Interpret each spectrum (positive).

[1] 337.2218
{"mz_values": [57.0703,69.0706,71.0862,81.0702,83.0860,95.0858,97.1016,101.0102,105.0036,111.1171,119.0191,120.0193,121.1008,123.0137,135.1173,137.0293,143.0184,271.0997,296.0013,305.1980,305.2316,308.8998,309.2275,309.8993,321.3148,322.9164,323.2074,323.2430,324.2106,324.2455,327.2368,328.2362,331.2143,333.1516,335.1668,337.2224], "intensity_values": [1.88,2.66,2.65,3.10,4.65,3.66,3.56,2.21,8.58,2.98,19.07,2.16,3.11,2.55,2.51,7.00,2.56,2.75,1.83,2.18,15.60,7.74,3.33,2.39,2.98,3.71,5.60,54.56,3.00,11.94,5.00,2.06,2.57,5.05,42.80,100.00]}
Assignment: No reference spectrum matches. No confident formula. By mass alone: 121.1008 C9H13+, 111.1171 C8H15+, 97.1016 C7H13+, 95.0858 C7H11+, 83.0860 C6H11+, 81.0702 C6H9+. RT 1468 s.

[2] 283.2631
{"mz_values": [57.0705,65.0587,65.0626,67.0547,69.0703,71.0860,81.0703,83.0858,85.1015,88.0396,89.0600,93.0704,95.0858,97.0649,97.1014,107.0856,109.1012,111.0805,111.1170,121.1009,123.1168,125.0963,129.0902,135.1168,139.1116,149.1327,153.1276,157.1219,163.1479,167.1429,177.1637,191.1790,195.1740,247.2417,265.2517,283.2621], "intensity_values": [100.00,43.70,39.87,18.69,54.74,95.56,43.87,54.25,49.07,60.30,17.03,13.02,48.41,24.16,52.98,21.26,27.69,24.90,24.76,39.89,16.33,23.05,9.78,43.65,28.61,47.05,22.53,9.00,35.08,14.97,21.51,16.80,11.10,62.35,30.59,14.05], "annotation": ["C4H9+","","","C5H7+","C5H9+","C5H11+","C6H9+","C6H11+","C6H13+","","","C7H9+","C7H11+","C6H9O+","C7H13+","C8H11+","C8H13+","C7H11O+","C8H15+","C9H13+","C9H15+","C8H13O+","","C10H15+","C9H15O+","C11H17+","C10H17O+","C9H17O2+","","C11H19O+","","","C13H23O+ (C5H12O lost)","C18H31+ (2 H2O lost)","","C18H35O2+ (precursor)"]}
Assignment: C18H35O2+; most likely C18H34O2 as [M+H]+. No structure assigned. RT 1470 s.

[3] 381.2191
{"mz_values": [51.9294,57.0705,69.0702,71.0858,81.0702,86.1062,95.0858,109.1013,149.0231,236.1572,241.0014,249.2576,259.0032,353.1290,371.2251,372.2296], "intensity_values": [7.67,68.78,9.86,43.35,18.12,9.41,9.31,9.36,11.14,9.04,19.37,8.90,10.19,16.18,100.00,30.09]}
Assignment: Best ion formula, uncertain: C23H34KO2+. This ion alone may not settle the call. RT 1475 s.

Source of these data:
Sample origin: Pavona decussata
Mass spectrometer: ThermoTM Q-ExactiveTM mass spectrometer
Preparation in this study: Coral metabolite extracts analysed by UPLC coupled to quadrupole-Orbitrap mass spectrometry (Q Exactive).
Material: coral
Data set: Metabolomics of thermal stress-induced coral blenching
